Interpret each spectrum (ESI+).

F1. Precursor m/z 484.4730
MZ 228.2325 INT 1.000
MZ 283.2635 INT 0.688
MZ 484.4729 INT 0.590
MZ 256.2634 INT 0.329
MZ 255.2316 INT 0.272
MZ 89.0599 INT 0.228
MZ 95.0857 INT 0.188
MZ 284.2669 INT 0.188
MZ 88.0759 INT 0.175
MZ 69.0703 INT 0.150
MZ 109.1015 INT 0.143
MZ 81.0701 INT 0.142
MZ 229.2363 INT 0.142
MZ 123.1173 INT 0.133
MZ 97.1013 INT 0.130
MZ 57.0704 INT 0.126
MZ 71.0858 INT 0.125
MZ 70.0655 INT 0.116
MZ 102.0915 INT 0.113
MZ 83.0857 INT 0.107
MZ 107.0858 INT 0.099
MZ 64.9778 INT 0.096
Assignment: Ion formula probably C30H62NO3+. Estimated probability 0.75. Observed at 410 s.
Annotated peaks: 57.0704 = C4H9+ | 69.0703 = C5H9+ | 70.0655 = C4H8N+ | 71.0858 = C5H11+ | 81.0701 = C6H9+ | 83.0857 = C6H11+ | 88.0759 = C4H10NO+ | 95.0857 = C7H11+ | 97.1013 = C7H13+ | 102.0915 = C5H12NO+ | 107.0858 = C8H11+ | 109.1015 = C8H13+ | 123.1173 = C9H15+ | 228.2325 = C14H30NO+ | 255.2316 = C16H31O2+ | 256.2634 = C16H34NO+ | 283.2635 = C18H35O2+ | 484.4729 = precursor

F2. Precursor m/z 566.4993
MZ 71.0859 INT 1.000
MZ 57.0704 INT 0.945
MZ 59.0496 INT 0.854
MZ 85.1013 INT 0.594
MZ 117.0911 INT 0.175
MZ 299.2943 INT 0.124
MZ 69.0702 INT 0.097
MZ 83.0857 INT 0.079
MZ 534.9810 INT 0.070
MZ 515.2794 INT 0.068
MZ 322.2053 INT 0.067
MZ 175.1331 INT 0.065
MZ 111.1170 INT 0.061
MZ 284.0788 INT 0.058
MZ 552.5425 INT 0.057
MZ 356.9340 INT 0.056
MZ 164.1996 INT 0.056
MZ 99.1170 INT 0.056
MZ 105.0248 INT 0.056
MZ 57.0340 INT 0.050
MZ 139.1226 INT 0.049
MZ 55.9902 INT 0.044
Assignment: Ion C31H68NO7+, likely [M+NH4]+ of C31H64O7; structure open. Estimated probability 0.80. Observed at 468 s.
Candidates for C31H64O7 [M+NH4]+, with the chance of each: 0.11 CCCCCCCCCCCCCCCOCC(C)OCC(C)OCC(C)OCC(C)OCCOCCO | 0.07 CCCCCCCCCCCCCCCCOCC(C)OCC(C)OCC(C)OCCOCCOCCO (in silico) | 0.05 CCCCCCCCCCCCCOCC(C)OCC(C)OCC(C)OCC(C)OCC(C)OCC(C)O (in silico) | 0.77 other
Annotated peaks: 57.0340 = C3H5O+ | 57.0704 = C4H9+ | 59.0496 = C3H7O+ | 69.0702 = C5H9+ | 71.0859 = C5H11+ | 83.0857 = C6H11+ | 85.1013 = C6H13+ | 99.1170 = C7H15+ | 111.1170 = C8H15+ | 117.0911 = C6H13O2+ | 175.1331 = C9H19O3+ | 299.2943 = C19H39O2+

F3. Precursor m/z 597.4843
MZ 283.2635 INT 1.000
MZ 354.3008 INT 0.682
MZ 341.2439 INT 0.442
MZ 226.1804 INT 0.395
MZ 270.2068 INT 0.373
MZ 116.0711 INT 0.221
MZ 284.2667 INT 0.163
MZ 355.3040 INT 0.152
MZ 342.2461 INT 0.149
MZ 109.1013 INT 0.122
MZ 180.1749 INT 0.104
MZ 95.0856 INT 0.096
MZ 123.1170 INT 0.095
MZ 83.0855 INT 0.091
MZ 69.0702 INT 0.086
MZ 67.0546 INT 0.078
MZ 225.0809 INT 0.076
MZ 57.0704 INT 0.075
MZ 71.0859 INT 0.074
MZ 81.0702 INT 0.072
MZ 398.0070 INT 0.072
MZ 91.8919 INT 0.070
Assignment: Candidate ion formulas, none certain: C34H65N2O6+, score 0.89. If C34H65N2O6+: main product ions: 354.3008 C21H40NO3+, 341.2439 C18H33N2O4+, 283.2635 C18H35O2+, 270.2068 C15H28NO3+, 226.1804 C13H24NO2+, 180.1749 C12H22N+, 123.1170 C9H15+, 116.0711 C5H10NO2+, 109.1013 C8H13+, 95.0856 C7H11+, 83.0855 C6H11+, 81.0702 C6H9+, 71.0859 C5H11+, 69.0702 C5H9+, 67.0546 C5H7+, 57.0704 C4H9+. Observed at 441 s.

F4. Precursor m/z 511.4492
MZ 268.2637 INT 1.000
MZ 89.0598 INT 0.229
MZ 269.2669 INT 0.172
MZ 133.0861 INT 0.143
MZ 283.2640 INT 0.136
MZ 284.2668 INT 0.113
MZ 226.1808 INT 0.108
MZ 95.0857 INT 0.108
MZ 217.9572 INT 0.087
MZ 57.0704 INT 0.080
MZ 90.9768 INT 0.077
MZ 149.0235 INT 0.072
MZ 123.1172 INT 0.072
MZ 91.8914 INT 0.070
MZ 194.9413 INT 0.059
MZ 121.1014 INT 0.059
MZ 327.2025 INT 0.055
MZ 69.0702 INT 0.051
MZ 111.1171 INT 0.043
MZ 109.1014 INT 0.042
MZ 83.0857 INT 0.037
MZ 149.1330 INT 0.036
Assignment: Small ions: 123.1172 C9H15+, 121.1014 C9H13+, 95.0857 C7H11+, 89.0598 C4H9O2+, 69.0702 C5H9+, 57.0704 C4H9+. Commonly read as 89.0598 (polyethylene glycol unit), though other structures fit. Observed at 430 s.

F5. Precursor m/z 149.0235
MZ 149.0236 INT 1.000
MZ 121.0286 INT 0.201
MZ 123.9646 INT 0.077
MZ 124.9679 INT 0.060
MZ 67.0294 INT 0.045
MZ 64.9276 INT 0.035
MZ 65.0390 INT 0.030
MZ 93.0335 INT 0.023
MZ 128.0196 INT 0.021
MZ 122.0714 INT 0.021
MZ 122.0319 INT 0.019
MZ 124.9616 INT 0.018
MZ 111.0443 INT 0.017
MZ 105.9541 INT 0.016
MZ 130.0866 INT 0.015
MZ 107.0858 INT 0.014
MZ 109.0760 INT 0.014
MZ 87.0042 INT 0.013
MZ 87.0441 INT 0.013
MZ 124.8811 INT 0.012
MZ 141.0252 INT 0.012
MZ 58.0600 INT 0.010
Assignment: The ion is C8H5O3+. Possibly formed in the source. Observed at 405 s.

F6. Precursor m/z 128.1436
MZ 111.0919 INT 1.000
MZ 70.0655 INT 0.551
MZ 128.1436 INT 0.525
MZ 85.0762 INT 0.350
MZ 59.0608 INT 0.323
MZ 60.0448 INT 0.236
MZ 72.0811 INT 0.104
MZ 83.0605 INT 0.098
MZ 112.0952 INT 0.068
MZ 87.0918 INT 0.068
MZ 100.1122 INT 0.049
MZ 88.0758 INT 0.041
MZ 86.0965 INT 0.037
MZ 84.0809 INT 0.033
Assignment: Ion C8H18N+, likely [M+H]+ of C8H17N; structure open. Some main peaks are unassigned, so the spectrum may be mixed. Observed at 495 s.

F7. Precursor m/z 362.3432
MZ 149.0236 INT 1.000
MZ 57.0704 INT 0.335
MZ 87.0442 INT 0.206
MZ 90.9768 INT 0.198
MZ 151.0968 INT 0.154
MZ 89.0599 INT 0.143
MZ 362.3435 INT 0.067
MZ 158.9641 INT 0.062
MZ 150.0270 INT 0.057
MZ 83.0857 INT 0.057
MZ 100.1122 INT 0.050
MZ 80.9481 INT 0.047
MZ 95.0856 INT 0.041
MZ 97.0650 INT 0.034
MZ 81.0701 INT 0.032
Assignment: Small ions: 100.1122 C6H14N+, 89.0599 C4H9O2+, 87.0442 C4H7O2+, 83.0857 C6H11+, 57.0704 C4H9+. Observed at 434 s.

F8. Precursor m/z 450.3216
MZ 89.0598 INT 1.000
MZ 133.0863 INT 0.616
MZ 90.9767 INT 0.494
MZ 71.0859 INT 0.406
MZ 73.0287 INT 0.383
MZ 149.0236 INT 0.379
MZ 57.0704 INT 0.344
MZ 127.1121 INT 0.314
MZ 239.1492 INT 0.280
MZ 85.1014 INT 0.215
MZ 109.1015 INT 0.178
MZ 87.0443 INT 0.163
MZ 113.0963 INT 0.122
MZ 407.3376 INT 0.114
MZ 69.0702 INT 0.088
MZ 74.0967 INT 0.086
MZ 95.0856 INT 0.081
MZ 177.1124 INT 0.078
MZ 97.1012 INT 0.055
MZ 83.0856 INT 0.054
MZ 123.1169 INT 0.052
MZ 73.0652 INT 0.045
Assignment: Ion formula probably C26H44NO5+. Estimated probability 0.57. Observed at 393 s.
Annotated peaks: 57.0704 = C4H9+ | 69.0702 = C5H9+ | 71.0859 = C5H11+ | 73.0287 = C3H5O2+ | 73.0652 = C4H9O+ | 83.0856 = C6H11+ | 85.1014 = C6H13+ | 87.0443 = C4H7O2+ | 95.0856 = C7H11+ | 97.1012 = C7H13+ | 109.1015 = C8H13+ | 113.0963 = C7H13O+ | 123.1169 = C9H15+ | 127.1121 = C8H15O+ | 149.0236 = C8H5O3+

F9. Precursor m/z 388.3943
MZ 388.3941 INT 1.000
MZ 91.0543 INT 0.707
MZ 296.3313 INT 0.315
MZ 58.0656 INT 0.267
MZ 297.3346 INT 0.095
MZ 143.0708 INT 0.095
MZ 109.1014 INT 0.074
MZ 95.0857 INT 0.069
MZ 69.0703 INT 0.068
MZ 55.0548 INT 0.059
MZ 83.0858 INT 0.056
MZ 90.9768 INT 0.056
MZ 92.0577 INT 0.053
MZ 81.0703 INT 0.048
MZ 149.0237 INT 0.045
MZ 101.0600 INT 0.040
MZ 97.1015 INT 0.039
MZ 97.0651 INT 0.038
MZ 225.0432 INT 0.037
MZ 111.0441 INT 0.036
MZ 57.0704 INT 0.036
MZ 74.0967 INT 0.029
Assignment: [M]+ of C27H50N; probably N-Benzyldimethylstearyl ammonium, CCCCCCCCCCCCCCCCCC[N+](C)(C)Cc1ccccc1 or a near isomer. Estimated probability 0.88. Observed at 386 s.
Candidates for C27H50N [M]+, with the chance of each: 0.88 N-Benzyldimethylstearyl ammonium, CCCCCCCCCCCCCCCCCC[N+](C)(C)Cc1ccccc1 | 0.12 other
Annotated peaks: 55.0548 = C4H7+ | 57.0704 = C4H9+ | 58.0656 = C3H8N+ | 69.0703 = C5H9+ | 74.0967 = C4H12N+ | 81.0703 = C6H9+ | 83.0858 = C6H11+ | 91.0543 = C7H7+ | 95.0857 = C7H11+ | 97.1015 = C7H13+ | 109.1014 = C8H13+ | 296.3313 = C20H42N+ (loss of C7H8) | 388.3941 = precursor

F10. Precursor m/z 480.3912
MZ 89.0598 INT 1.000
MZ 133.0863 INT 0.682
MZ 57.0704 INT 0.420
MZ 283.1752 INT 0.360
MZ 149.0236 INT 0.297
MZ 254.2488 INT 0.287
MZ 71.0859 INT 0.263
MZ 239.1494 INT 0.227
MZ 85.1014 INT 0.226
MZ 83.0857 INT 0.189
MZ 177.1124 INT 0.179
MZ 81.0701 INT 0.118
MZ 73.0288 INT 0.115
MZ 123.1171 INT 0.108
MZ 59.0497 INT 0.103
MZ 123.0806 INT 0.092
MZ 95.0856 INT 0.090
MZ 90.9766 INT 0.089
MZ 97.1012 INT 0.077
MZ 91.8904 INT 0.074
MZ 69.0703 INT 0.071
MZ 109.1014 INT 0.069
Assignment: Small ions: 133.0863 C6H13O3+, 123.1171 C9H15+, 109.1014 C8H13+, 97.1012 C7H13+, 95.0856 C7H11+, 89.0598 C4H9O2+, 85.1014 C6H13+, 83.0857 C6H11+, 81.0701 C6H9+, 73.0288 C3H5O2+, 71.0859 C5H11+, 69.0703 C5H9+, 59.0497 C3H7O+, 57.0704 C4H9+. Commonly read as 133.0863 (polyethylene glycol unit), 89.0598 (polyethylene glycol unit), though other structures fit. Candidate ion formulas, none certain: C25H54NO7+, score 0.40. Observed at 426 s.

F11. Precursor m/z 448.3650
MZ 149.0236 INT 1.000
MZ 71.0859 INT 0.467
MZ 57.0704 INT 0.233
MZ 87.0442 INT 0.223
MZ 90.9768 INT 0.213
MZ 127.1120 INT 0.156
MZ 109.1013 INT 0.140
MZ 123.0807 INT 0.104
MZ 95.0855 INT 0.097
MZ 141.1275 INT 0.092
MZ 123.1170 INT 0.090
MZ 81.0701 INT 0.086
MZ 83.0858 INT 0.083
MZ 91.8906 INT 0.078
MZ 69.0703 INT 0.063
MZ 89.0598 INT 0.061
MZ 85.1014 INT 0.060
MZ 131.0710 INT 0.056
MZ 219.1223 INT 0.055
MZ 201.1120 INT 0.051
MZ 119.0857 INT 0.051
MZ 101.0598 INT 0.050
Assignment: Small ions: 131.0710 C6H11O3+, 127.1120 C8H15O+, 123.1170 C9H15+, 123.0807 C8H11O+, 119.0857 C9H11+, 109.1013 C8H13+, 101.0598 C5H9O2+, 95.0855 C7H11+, 89.0598 C4H9O2+, 87.0442 C4H7O2+, 85.1014 C6H13+, 83.0858 C6H11+, 81.0701 C6H9+, 71.0859 C5H11+, 69.0703 C5H9+, 57.0704 C4H9+. Observed at 403 s.

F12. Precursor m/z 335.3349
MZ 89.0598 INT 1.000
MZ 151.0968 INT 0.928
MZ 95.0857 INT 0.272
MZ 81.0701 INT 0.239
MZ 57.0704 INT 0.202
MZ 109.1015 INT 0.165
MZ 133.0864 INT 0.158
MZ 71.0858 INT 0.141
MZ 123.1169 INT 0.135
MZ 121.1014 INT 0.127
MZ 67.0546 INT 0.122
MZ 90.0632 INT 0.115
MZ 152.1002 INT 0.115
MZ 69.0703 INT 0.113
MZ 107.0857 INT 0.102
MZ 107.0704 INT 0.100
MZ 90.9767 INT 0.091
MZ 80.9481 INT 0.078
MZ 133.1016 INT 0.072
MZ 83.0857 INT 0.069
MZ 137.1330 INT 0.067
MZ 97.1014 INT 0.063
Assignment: Small ions: 133.1016 C10H13+, 133.0864 C6H13O3+, 123.1169 C9H15+, 121.1014 C9H13+, 109.1015 C8H13+, 107.0857 C8H11+, 107.0704 C4H11O3+, 97.1014 C7H13+, 95.0857 C7H11+, 89.0598 C4H9O2+, 83.0857 C6H11+, 81.0701 C6H9+, 71.0858 C5H11+, 69.0703 C5H9+, 67.0546 C5H7+, 57.0704 C4H9+. Commonly read as 133.0864 (polyethylene glycol unit), 89.0598 (polyethylene glycol unit), though other structures fit. Observed at 383 s.

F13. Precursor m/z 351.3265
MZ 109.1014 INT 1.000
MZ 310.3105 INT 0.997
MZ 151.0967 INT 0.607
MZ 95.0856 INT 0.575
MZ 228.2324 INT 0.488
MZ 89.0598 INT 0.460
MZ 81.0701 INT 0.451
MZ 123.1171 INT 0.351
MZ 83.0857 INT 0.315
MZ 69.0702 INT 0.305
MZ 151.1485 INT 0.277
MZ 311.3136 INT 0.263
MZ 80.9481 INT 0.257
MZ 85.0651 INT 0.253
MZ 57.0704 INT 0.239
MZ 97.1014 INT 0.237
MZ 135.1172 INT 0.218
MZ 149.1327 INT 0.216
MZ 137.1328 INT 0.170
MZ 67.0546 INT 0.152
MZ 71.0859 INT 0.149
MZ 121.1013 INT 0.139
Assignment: Ion C23H43O2+, likely [M+H]+ of C23H42O2; structure open. Estimated probability 0.75. Observed at 417 s.
Annotated peaks: 57.0704 = C4H9+ | 67.0546 = C5H7+ | 69.0702 = C5H9+ | 71.0859 = C5H11+ | 81.0701 = C6H9+ | 83.0857 = C6H11+ | 85.0651 = C5H9O+ | 95.0856 = C7H11+ | 97.1014 = C7H13+ | 109.1014 = C8H13+ | 121.1013 = C9H13+ | 123.1171 = C9H15+ | 135.1172 = C10H15+ | 137.1328 = C10H17+ | 149.1327 = C11H17+ | 151.1485 = C11H19+

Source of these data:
Instrument: Q Exactive
This injection: run type: blank
Title: U19 T1000 Serum Untargeted Metabolomics
Keywords: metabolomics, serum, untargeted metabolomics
